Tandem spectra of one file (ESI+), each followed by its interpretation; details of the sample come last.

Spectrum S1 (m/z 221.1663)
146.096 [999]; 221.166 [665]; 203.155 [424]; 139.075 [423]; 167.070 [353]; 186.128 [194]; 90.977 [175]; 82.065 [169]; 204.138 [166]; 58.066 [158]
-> Fragments with one fitting formula: 146.096 C10H12N+, 82.065 C5H8N+, 58.066 C3H8N+. RT = 104 s

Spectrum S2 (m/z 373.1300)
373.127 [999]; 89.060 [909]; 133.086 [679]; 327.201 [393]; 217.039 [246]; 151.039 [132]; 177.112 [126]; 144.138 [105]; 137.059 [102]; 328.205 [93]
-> Fragments with one fitting formula: 89.060 C4H9O2+. RT = 105 s

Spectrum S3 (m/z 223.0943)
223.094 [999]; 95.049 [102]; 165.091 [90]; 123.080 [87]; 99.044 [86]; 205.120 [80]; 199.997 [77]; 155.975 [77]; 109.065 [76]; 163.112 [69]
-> Ion C10H16NaO4+, likely [M+Na]+ of C10H16O4; structure open. This scan alone may not settle the call. Confidence 0.77. RT = 105 s

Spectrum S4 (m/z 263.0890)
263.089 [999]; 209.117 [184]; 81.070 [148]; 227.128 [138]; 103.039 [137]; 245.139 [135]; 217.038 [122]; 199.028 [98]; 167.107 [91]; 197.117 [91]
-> Fragments with one fitting formula: 103.039 C4H7O3+, 81.070 C6H9+. RT = 105 s

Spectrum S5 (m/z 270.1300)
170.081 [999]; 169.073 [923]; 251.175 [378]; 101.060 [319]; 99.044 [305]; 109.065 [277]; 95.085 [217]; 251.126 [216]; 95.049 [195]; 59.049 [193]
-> Fragments with one fitting formula: 101.060 C5H9O2+, 95.085 C7H11+, 59.049 C3H7O+. RT = 105 s

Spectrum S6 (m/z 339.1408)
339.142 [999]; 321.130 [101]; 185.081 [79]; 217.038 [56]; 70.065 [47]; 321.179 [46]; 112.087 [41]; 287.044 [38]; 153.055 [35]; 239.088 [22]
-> Ranked ion formulas (unconfirmed): C13H19N6O5+, score 0.46. Precursor loses H2O to 321.130. Fragments with one fitting formula: 153.055 C8H9O3+, 112.087 C5H10N3+, 70.065 C4H8N+. RT = 106 s

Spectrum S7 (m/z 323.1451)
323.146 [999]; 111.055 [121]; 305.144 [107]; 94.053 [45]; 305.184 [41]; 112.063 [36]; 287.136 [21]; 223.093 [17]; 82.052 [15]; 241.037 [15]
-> Fragments with one fitting formula: 111.055 C5H7N2O+. RT = 107 s

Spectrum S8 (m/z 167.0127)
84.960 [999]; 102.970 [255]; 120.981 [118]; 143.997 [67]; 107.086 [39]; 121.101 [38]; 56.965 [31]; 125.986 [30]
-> Reads as inorganic or metal-containing ion. Confidence 0.80. RT = 108 s

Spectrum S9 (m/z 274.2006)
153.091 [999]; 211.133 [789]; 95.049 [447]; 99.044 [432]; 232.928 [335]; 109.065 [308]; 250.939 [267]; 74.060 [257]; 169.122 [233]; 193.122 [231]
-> Fragment formulas: 211.133 C12H19O3+, 109.065 C7H9O+, 99.044 C5H7O2+, 95.049 C6H7O+. Ion formula probably C14H28NO4+. Confidence 0.69. RT = 110 s

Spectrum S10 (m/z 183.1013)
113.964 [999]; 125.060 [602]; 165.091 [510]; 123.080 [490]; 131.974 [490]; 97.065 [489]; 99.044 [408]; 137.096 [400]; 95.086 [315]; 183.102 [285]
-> Main product ions: 165.091 C10H13O2+, 125.060 C7H9O2+, 99.044 C5H7O2+, 97.065 C6H9O+. Ion C10H15O3+, likely [M+H]+ of C10H14O3; structure open. Confidence 0.82. RT = 111 s

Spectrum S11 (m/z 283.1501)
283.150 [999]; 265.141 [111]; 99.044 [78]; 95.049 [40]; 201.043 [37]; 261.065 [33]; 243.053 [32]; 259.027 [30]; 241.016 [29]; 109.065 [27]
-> Ion formula probably C13H24NaO5+. This scan alone may not settle the call. Confidence 0.80. RT = 112 s

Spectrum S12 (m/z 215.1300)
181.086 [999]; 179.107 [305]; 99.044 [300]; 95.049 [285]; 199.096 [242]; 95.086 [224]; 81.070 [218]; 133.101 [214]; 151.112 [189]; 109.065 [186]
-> Fragments with one fitting formula: 109.065 C7H9O+, 95.086 C7H11+, 81.070 C6H9+. RT = 112 s

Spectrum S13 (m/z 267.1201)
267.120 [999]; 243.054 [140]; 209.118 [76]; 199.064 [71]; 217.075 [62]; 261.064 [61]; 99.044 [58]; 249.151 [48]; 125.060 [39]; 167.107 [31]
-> Ion formula probably C12H20NaO5+. This scan alone may not settle the call. Confidence 0.79. RT = 113 s

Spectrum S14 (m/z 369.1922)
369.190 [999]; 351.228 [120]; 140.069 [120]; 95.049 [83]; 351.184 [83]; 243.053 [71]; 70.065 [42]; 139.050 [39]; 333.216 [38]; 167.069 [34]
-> Precursor loses HCl to 333.216. Fragments with one fitting formula: 139.050 C6H7N2O2+, 70.065 C4H8N+. RT = 114 s

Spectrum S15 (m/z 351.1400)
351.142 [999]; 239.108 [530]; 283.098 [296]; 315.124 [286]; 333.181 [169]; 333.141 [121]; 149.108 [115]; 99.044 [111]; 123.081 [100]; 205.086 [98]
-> No annotation. RT = 114 s

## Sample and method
Species: Homo sapiens
Instrument: Q Exactive
Extract: ethanol-water (9:1)
Method: C18 positive ESI, Q Exactive
Clinical group: healthy
Material: anal region
Data set: Amerindians UrbanizationGradient
